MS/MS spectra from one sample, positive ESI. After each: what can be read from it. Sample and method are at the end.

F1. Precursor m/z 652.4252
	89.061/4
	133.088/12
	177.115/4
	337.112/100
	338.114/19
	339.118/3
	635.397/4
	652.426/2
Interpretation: Tentative formulas, best first: C39H58NO7+, score 0.09. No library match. Retention time: 208 s.

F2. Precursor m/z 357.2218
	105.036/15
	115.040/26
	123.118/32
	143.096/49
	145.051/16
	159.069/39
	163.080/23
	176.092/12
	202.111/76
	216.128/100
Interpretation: Small ions: 123.118 C9H15+. No formula scored well. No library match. Retention time: 210 s.

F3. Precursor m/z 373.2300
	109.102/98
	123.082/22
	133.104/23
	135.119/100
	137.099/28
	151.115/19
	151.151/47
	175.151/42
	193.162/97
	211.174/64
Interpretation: Small ions: 135.119 C10H15+, 109.102 C8H13+. No formula scored well. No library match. Retention time: 214 s.

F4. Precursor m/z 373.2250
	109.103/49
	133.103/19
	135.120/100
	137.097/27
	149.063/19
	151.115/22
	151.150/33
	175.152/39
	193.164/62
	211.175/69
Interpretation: The ion is C19H33O7+. A better scan would help confirm this. Some main peaks are unassigned, so the spectrum may be mixed. Retention time: 215 s.

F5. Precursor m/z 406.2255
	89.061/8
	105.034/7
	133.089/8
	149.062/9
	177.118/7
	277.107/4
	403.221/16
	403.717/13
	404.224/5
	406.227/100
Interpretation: Best ion formula, uncertain: C22H32NO6+. The call may need more than this one scan. Retention time: 219 s.

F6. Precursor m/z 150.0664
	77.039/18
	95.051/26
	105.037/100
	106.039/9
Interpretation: Likely formula C7H7N3O ([M+H]+, ion C7H8N3O+). Some main peaks are unassigned, so the spectrum may be mixed. Retention time: 222 s.

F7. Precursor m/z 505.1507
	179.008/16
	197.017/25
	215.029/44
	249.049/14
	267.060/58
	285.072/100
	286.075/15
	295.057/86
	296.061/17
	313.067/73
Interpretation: Reads as iron adduct ion (FeC17H34N2O10Na+). Retention time: 226 s.

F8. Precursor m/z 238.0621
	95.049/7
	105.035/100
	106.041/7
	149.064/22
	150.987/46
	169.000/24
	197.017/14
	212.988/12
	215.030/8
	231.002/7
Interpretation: Tentative formulas, best first: C10H12N3O2S+, score 0.11. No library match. Retention time: 227 s.

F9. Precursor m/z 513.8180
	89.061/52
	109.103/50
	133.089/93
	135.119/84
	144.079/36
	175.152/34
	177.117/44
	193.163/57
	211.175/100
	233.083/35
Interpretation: Small ions: 135.119 C10H15+, 109.103 C8H13+, 89.061 C4H9O2+. Often a marker: 89.061 (polyethylene glycol unit); isomers are possible. No formula scored well. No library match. Retention time: 236 s.

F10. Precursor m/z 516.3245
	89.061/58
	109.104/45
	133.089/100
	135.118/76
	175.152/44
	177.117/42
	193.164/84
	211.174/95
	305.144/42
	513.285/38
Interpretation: Small ions: 135.118 C10H15+, 89.061 C4H9O2+. Often a marker: 89.061 (polyethylene glycol unit); isomers are possible. No formula scored well. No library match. Retention time: 237 s.

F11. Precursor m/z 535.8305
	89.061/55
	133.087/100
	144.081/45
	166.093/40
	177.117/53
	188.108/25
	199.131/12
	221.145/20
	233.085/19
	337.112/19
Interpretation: Small ions: 89.061 C4H9O2+. Often a marker: 89.061 (polyethylene glycol unit); isomers are possible. No formula scored well. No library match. Retention time: 237 s.

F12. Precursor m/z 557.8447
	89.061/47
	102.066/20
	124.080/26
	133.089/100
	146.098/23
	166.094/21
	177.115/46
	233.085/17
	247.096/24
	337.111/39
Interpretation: Small ions: 89.061 C4H9O2+. Often a marker: 89.061 (polyethylene glycol unit); isomers are possible. No formula scored well. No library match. Retention time: 241 s.

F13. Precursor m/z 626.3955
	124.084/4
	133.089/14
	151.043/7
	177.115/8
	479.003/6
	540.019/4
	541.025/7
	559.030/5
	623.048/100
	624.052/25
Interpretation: Best ion formula, uncertain: C33H56NO10+. The call may need more than this one scan. Some main peaks are unassigned, so the spectrum may be mixed. Retention time: 249 s.

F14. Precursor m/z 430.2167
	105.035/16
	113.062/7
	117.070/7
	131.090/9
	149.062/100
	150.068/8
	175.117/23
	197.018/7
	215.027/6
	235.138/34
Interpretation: Small ions: 113.062 C6H9O2+. Tentative formulas, best first: C23H32N3O3S+, score 0.23. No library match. Retention time: 287 s.

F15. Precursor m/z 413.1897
	105.035/23
	149.062/100 = C6H10FO3+
	150.066/12
	165.130/5 = C8H18FO2+
	167.107/6
	193.092/6
	197.020/6
	259.099/21 = C15H15O4+ (loss of C8H11FN2)
	261.117/25
	411.177/6
Interpretation: Best ion formula, uncertain: C23H26FN2O4+. Retention time: 287 s.
Chance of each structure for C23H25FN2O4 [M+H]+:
  COc1ccc(C(O)=C2C(=O)C(=O)N(CCN(C)C)C2c2ccc(F)cc2)c(C)c1, p=0.08
  COc1ccc(C(O)=C2C(=O)C(=O)N(CCN(C)C)C2c2ccc(F)cc2)cc1C, p=0.04
  something else, p=0.88

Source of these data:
Organism or sample type: Homo sapiens
Acquired on: maXis
Study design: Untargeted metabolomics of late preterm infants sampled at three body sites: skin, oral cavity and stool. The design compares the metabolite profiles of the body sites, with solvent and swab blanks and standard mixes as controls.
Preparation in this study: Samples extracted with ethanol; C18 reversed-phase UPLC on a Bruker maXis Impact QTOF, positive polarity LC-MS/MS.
Clinical group: healthy late preterm infant
Material: skin swab
Method: C18 RP-UPLC maXis Impact positive mode
Accession: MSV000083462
